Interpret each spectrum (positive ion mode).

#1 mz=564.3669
133.087, Intensität 1000 <C6H13O3+ from *CCOCCOCCO> | 177.114, Intensität 492 <C8H17O4+ from *CCOCCOCCOCCO> | 337.107, Intensität 416 | 89.060, Intensität 402 <C4H9O2+ from *CCOCCO> | 547.340, Intensität 250 <C24H51O13+ (NH3 lost)> |
365.141, Intensität 119 | 221.140, Intensität 109 <C10H21O5+ from *CCOCCOCCOCCOCCO> | 548.342, Intensität 81 | 307.158, Intensität 70 | 134.090, Intensität 60 |
338.108, Intensität 59 | 175.097, Intensität 54 <C8H15O4+> | 149.059, Intensität 52 <C9H9O2+> | 564.365, Intensität 50 <C24H54NO13+ precursor> | 265.169, Intensität 39 |
249.114, Intensität 38 | 251.135, Intensität 38 | 90.065, Intensität 37 | 307.114, Intensität 36 | 131.072, Intensität 33 |
323.151, Intensität 28 | 291.043, Intensität 28 | 87.044, Intensität 27 | 181.050, Intensität 27 | 321.133, Intensität 26
[M+NH4]+ of C24H50O13, probably dodecaethylene glycol, OCCOCCOCCOCCOCCOCCOCCOCCOCCOCCOCCOCCO. Likely class: Organooxygen compounds. Observed at 198 s.
Chance of each structure for C24H50O13 [M+NH4]+: dodecaethylene glycol, OCCOCCOCCOCCOCCOCCOCCOCCOCCOCCOCCOCCO: 0.75; something else: 0.25

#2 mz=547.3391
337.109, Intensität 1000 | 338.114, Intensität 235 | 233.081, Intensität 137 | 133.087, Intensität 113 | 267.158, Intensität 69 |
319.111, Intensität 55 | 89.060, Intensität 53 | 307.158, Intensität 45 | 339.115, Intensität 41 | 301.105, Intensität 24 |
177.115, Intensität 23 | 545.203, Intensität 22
Composition C24H51O13+; not identified further. Some main peaks are unassigned, so the spectrum may be mixed. Observed at 199 s.

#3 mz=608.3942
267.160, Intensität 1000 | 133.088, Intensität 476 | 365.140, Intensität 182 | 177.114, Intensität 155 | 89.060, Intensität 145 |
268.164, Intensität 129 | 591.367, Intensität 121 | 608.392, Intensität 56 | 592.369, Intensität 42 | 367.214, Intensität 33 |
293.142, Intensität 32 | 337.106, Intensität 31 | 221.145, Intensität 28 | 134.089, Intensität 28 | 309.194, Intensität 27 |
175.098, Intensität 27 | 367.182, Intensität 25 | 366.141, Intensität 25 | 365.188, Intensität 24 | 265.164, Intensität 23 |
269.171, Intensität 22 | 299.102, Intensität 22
Neutral losses: NH3 to 591.367. By mass alone: 89.060 C4H9O2+. No confident formula. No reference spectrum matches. Observed at 203 s.

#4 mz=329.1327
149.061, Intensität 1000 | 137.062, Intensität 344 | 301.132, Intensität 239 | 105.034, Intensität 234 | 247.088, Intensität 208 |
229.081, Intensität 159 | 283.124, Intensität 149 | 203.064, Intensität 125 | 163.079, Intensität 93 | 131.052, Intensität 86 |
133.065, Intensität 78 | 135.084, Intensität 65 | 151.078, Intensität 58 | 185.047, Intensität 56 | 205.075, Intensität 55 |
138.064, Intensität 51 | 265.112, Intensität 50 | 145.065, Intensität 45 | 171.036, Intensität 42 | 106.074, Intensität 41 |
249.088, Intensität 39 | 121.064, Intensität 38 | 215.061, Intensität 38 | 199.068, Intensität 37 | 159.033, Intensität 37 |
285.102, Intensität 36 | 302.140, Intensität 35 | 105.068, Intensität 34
Formula candidates: C18H21N2O2S+ 0.82. The first would be C18H20N2O2S as [M+H]+. Assuming C18H21N2O2S+: fragments: 283.124 C17H19N2S+, 229.081 C13H13N2S+, 205.075 C14H9N2+, 203.064 C11H11N2S+, 163.079 C7H15O2S+, 151.078 C6H15O2S+, 149.061 C9H9O2+, 145.065 C10H9O+, 135.084 C6H15OS+, 133.065 C9H9O+, 131.052 C6H11OS+, 105.034 C7H5O+. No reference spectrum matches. Observed at 205 s.

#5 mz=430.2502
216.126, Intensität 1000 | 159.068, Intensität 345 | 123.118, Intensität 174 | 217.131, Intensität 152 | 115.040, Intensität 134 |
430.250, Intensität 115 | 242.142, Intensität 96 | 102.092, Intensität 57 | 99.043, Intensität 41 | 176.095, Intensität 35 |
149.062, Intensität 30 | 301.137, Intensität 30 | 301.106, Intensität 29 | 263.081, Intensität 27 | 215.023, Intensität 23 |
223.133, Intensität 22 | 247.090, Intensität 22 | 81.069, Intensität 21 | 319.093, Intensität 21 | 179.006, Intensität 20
Composition C21H36NO8+; not identified further. Some main peaks are unassigned, so the spectrum may be mixed. Observed at 206 s.

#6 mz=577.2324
577.234, Intensität 1000 | 337.109, Intensität 440 <C11H22NaO10+> | 267.161, Intensität 434 <C15H23O4+> | 365.143, Intensität 278 | 338.111, Intensität 115 |
261.112, Intensität 94 | 265.145, Intensität 83 <C15H21O4+> | 263.129, Intensität 69 <C15H19O4+> | 366.142, Intensität 65 | 268.167, Intensität 31 |
233.085, Intensität 27 | 167.073, Intensität 22 | 307.153, Intensität 21 | 562.209, Intensität 19 | 339.102, Intensität 16 |
305.086, Intensität 16 | 445.186, Intensität 15 | 265.102, Intensität 14 | 105.032, Intensität 14 | 149.060, Intensität 13 |
319.112, Intensität 13
Best ion formula, uncertain: C27H38NaO12+. Observed at 208 s.
Chance of each structure for C27H38O12 [M+Na]+: Ssioriside, COc1cc(CC(CO)C(COC2OCC(O)C(O)C2O)Cc2cc(OC)c(O)c(OC)c2)cc(OC)c1O: 0.44; something else: 0.56

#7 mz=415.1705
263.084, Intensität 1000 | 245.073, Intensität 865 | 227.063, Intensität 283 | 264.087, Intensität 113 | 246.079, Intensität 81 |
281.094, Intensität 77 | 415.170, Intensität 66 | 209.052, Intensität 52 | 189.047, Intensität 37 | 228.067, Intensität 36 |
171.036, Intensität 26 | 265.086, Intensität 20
Formula candidates: C22H27N2O4S+ 0.31. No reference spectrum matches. Observed at 211 s.

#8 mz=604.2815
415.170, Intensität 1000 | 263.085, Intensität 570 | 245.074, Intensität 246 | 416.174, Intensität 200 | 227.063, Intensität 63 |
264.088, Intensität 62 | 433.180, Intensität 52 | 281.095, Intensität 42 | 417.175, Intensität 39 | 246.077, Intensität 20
Likely formula C30H39N5O7 ([M+Na]+, ion C30H39N5NaO7+). Another ion of the same compound would help confirm this. Observed at 211 s.

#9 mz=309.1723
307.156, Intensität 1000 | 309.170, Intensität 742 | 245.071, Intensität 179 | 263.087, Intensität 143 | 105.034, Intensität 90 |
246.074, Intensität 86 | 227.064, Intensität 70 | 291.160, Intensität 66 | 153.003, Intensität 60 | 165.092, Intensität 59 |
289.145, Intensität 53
Formula candidates: C17H25O5+ 0.50; C14H29O5S+ 0.21; C17H26ClN2O+ 0.10. The first would be C17H24O5 as [M+H]+. Assuming C17H25O5+: main product ions: 291.160 C17H23O4+, 165.092 C10H13O2+, 105.034 C7H5O+. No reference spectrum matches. Observed at 215 s.

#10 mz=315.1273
149.062, Intensität 1000 <C9H9O2+ (C9H10O3 lost)> | 105.034, Intensität 312 <C7H5O+> | 150.066, Intensität 106 | 107.049, Intensität 106 <C7H7O+> | 245.076, Intensität 26 |
133.067, Intensität 22
Likely Diethylene glycol dibenzoate, O=C(OCCOCCOC(=O)c1ccccc1)c1ccccc1 or a close isomer (C18H18O5, [M+H]+). Observed at 217 s.
Chance of each structure for C18H18O5 [M+H]+: Diethylene glycol dibenzoate, O=C(OCCOCCOC(=O)c1ccccc1)c1ccccc1: 0.48; something else: 0.52

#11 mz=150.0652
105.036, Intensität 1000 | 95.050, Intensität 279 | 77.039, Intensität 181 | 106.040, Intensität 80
Best ion formula, uncertain: C7H8N3O+. This scan alone may not settle the call. Some main peaks are unassigned, so the spectrum may be mixed. Observed at 222 s.

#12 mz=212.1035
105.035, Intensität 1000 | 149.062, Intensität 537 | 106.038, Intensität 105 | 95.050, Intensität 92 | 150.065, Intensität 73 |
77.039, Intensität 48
Formula candidates: C9H14N3O3+ 0.83. The first would be C9H13N3O3 as [M+H]+. Assuming C9H14N3O3+: main product ions: 105.035 C7H5O+, 95.050 C6H7O+, 77.039 C6H5+. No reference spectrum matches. Observed at 223 s.

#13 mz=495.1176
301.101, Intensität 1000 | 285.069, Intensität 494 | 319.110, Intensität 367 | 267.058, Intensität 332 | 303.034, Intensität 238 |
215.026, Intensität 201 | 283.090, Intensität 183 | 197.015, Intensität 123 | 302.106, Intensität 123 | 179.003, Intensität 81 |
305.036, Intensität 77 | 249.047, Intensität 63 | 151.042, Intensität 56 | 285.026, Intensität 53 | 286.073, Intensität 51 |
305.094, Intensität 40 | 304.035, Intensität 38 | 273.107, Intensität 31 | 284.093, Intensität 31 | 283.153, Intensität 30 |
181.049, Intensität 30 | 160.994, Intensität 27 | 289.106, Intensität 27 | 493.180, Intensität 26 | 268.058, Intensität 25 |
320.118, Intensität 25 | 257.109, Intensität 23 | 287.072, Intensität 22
Formula candidates: C20H23N4O9S+ 0.09. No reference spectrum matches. Observed at 228 s.

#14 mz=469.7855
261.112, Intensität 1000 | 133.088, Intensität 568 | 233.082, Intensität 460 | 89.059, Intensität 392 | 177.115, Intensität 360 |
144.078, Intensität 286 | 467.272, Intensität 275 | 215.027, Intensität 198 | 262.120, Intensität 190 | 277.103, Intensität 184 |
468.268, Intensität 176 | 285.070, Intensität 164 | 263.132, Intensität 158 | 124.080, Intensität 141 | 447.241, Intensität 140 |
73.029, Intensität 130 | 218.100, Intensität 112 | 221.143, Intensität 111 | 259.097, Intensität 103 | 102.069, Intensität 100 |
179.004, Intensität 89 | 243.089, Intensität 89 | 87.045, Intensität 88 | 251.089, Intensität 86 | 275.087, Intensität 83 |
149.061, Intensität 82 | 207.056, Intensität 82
By mass alone: 89.059 C4H9O2+, 87.045 C4H7O2+, 73.029 C3H5O2+. No confident formula. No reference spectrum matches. Observed at 229 s.

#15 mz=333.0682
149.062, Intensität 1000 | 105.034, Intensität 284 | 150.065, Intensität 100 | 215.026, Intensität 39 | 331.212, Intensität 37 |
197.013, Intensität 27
Formula candidates: C13H14N2NaO7+ 0.08. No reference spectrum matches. Observed at 233 s.

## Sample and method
Species: Homo sapiens
MS platform: maXis
Preparation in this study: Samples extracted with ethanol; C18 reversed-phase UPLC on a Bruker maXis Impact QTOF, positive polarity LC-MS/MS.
This injection: clinical group: healthy late preterm infant; method: C18 RP-UPLC maXis Impact positive mode; material: skin swab
MassIVE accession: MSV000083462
